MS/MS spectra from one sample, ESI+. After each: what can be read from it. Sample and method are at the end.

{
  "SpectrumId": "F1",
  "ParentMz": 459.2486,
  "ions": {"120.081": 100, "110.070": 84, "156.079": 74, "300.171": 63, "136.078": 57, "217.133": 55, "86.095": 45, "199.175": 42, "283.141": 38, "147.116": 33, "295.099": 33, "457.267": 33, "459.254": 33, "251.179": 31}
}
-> By mass alone: 147.116 C11H15+, 120.081 C8H10N+, 110.070 C5H8N3+. Possible markers: 120.081 (phenylalanine immonium), 110.070 (histidine immonium). Observed at 3.5 min.

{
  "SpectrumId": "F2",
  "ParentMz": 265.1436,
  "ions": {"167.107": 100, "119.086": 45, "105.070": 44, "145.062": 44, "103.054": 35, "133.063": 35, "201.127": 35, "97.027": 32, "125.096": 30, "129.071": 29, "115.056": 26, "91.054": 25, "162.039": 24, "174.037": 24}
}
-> C15H21O4+; most likely C15H20O4 as [M+H]+. No structure assigned. Observed at 3.7 min.

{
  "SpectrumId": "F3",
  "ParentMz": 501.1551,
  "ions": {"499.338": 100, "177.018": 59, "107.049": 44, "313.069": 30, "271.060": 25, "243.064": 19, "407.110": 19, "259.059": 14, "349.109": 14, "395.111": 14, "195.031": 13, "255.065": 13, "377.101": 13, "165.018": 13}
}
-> C29H25O8+; most likely C29H24O8 as [M+H]+. No structure assigned. A better scan would help confirm this. Confidence 0.86. Observed at 5.6 min.
Annotated peaks: 107.049: C7H7O+; 165.018: C8H5O4+; 177.018: C9H5O4+; 243.064: C14H11O4+; 255.065: C15H11O4+; 259.059: C14H11O5+; 271.060: C15H11O5+; 313.069: C17H13O6+; 377.101: C22H17O6+; 395.111: C22H19O7+; 407.110: C23H19O7+ loss of C6H6O
Candidates for C29H24O8 [M+H]+, with the chance of each: gericudranin D, O=C1c2c(O)c(Cc3ccc(O)cc3)c(O)c(Cc3ccc(O)cc3)c2OC(c2ccc(O)cc2)C1O, p=0.11; other, p=0.89

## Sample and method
Organism or sample type: Mus musculus
Instrument: maXis
Time: d0 pre treatment
Treatment stage: Pre-treatment
Treatment: GOS in drinking water
Material: feces
Method: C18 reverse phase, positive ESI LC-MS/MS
